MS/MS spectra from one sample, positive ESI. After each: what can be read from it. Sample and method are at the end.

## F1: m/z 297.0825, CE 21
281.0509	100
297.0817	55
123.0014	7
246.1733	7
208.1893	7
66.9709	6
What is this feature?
Likely siloxane background ion. A better scan would help confirm this. Observed at 3.3 min.

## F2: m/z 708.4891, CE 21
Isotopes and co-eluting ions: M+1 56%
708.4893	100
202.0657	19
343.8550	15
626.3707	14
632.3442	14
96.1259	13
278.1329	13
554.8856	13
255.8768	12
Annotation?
The ion is C36H70NO12+. A better scan would help confirm this. Observed at 3.3 min.

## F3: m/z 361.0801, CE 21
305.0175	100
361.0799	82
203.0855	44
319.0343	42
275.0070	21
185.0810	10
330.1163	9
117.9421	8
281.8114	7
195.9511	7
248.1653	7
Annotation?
Likely metal adduct ion. Observed at 3.3 min.

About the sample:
Organism or sample type: Homo sapiens; human cytomegalovirus
Instrument: Thermo Orbitrap Exploris 240
Dose: 100 ug/mL
Time: 72 hours post infection
Material: cultured primary fibroblast cells
Treatment: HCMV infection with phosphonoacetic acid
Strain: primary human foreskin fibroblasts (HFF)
Method: positive mode, reversed phase C18
Title: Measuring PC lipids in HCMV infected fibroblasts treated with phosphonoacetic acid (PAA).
